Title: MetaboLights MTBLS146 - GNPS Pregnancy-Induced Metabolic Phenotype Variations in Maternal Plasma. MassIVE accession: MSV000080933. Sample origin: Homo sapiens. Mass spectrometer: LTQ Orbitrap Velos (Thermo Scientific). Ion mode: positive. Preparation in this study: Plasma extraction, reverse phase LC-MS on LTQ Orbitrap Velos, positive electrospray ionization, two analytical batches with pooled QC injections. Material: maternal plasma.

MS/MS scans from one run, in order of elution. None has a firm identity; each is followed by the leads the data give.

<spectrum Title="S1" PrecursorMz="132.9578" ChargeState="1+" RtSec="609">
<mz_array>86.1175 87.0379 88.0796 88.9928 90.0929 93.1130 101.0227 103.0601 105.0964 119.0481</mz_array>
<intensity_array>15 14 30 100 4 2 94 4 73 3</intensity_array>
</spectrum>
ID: Reads as inorganic or metal-containing ion. This scan alone may not settle the call.

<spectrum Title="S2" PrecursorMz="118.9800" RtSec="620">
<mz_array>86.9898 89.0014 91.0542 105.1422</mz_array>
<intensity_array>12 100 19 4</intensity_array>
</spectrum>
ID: Reads as inorganic or metal-containing ion. This scan alone may not settle the call.

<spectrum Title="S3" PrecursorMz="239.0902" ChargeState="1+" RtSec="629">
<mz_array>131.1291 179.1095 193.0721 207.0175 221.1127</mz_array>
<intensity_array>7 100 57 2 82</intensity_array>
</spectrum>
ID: Ion formula probably C12H15O5+. This scan alone may not settle the call. Much of the strong signal is not assigned to this ion.

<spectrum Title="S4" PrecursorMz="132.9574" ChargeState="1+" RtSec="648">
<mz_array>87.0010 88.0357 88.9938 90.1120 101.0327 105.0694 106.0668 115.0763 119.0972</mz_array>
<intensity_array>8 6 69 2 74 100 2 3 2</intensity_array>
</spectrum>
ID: Reads as inorganic or metal-containing ion. This scan alone may not settle the call.

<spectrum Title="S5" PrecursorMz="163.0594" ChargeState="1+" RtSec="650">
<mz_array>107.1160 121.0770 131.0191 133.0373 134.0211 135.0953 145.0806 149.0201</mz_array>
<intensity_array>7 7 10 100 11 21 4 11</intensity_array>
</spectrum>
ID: Ion formula probably C6H11O5+. This scan alone may not settle the call. Much of the strong signal is not assigned to this ion.

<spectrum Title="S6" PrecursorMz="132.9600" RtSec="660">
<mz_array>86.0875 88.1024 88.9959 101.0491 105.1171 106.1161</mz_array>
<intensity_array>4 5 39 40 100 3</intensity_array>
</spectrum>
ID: Reads as inorganic or metal-containing ion. This scan alone may not settle the call.

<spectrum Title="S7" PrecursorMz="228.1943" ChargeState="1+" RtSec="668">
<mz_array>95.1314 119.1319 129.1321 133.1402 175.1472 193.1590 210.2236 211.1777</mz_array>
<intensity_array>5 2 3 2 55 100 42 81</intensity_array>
<ion>"" "" "" "" "C13H19+" "C13H21O+" "" ""</ion>
</spectrum>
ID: Ion formula C13H26NO2+; adduct and structure open. This scan alone may not settle the call.

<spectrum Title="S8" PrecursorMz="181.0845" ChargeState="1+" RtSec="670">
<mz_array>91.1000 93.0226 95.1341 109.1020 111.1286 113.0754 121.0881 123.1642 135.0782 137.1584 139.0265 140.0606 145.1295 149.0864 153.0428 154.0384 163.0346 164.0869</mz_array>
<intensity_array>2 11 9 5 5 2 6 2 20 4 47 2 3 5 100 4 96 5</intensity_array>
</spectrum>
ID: Ion formula probably C10H13O3+. This scan alone may not settle the call. Much of the strong signal is not assigned to this ion.

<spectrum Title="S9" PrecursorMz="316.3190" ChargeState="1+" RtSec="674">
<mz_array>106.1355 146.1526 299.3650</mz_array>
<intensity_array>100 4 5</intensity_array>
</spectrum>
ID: Ion formula probably C19H42NO2+. This scan alone may not settle the call. Much of the strong signal is not assigned to this ion.

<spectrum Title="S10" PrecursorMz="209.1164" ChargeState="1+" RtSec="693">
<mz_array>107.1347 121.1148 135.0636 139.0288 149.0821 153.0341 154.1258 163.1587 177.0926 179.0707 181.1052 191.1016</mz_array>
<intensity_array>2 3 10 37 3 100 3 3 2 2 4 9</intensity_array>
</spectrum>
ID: Probably not a sample metabolite as such: calcium adduct ion, CaC6H21N2O3+.

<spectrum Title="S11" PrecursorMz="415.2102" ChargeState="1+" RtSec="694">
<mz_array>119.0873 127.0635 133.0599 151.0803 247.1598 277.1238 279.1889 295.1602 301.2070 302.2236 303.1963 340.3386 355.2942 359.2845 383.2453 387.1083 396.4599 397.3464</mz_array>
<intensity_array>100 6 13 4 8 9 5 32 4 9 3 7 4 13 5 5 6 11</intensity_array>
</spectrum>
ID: Ion formula probably C24H31O6+. This scan alone may not settle the call. Much of the strong signal is not assigned to this ion.

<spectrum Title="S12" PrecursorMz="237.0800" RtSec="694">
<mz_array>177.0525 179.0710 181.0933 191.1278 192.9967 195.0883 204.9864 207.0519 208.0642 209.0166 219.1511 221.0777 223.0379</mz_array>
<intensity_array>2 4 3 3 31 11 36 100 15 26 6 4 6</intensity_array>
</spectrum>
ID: Reads as siloxane background ion. This scan alone may not settle the call.

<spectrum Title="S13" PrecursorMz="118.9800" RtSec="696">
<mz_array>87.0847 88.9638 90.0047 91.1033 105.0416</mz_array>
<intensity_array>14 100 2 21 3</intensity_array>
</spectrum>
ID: Reads as inorganic or metal-containing ion. This scan alone may not settle the call.

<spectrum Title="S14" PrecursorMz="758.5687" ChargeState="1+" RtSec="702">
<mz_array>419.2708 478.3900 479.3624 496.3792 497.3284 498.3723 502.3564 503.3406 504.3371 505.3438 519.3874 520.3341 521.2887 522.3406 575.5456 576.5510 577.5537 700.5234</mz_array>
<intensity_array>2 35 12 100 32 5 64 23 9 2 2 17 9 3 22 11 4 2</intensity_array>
<ion>"" "C29H52NO4+" "" "C25H55NO6P+" "" "C28H53NO4P+" "" "" "" "" "" "" "" "" "" "" "" ""</ion>
</spectrum>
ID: Ion formula probably C42H81NO8P+. This scan alone may not settle the call.

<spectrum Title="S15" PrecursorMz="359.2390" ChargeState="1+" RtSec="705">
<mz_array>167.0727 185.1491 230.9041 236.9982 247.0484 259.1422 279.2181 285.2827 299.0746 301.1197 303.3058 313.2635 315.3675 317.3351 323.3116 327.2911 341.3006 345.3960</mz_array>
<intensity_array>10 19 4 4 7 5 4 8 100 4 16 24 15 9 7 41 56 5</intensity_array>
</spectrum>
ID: Reads as siloxane background ion. This scan alone may not settle the call.

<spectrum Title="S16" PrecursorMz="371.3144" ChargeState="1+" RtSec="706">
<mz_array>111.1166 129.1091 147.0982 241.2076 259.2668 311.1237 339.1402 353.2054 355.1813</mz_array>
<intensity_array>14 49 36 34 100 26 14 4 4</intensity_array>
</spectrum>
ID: Ion formula probably C22H43O4+. This scan alone may not settle the call. Much of the strong signal is not assigned to this ion.

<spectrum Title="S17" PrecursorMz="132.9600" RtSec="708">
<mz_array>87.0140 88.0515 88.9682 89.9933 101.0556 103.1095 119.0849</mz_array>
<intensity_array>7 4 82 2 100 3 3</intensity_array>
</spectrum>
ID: Reads as inorganic or metal-containing ion. This scan alone may not settle the call.

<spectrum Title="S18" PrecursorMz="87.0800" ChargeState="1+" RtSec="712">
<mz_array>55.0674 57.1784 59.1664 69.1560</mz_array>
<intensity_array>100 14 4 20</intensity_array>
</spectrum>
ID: Ion formula probably C5H11O+. This scan alone may not settle the call. Much of the strong signal is not assigned to this ion.

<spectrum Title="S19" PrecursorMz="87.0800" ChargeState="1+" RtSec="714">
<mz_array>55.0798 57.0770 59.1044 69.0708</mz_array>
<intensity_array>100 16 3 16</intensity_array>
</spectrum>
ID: Ion formula probably C5H11O+. Much of the strong signal is not assigned to this ion.

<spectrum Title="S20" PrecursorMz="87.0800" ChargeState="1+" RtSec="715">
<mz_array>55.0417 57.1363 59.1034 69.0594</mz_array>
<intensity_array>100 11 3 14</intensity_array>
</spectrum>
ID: Ion formula probably C5H11O+. This scan alone may not settle the call. Much of the strong signal is not assigned to this ion.

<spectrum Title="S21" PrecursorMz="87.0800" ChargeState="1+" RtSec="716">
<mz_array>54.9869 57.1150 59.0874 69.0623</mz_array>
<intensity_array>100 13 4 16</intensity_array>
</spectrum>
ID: Ion formula probably C5H11O+. Much of the strong signal is not assigned to this ion.

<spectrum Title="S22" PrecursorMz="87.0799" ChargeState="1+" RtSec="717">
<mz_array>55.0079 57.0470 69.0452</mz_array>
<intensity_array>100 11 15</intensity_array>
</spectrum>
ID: Ion formula probably C5H11O+. Much of the strong signal is not assigned to this ion.

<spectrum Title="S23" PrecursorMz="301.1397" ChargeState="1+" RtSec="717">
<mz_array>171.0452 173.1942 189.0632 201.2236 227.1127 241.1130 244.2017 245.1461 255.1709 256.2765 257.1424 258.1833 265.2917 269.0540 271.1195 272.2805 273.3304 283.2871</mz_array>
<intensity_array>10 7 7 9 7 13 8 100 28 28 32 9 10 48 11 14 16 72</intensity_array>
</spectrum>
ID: Ion formula C16H22NaO4+; adduct and structure open. This ion alone may not settle the call. Much of the strong signal is not assigned to this ion.

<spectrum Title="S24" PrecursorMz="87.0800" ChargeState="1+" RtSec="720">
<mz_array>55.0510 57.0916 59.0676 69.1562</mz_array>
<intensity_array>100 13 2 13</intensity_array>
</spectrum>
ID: Ion formula C5H11O+; adduct and structure open. This scan alone may not settle the call. Much of the strong signal is not assigned to this ion.

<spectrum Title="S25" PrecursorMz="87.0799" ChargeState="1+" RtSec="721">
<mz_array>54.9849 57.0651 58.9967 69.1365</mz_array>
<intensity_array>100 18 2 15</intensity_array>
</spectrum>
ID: Ion formula C5H11O+; adduct and structure open. This scan alone may not settle the call. Much of the strong signal is not assigned to this ion.
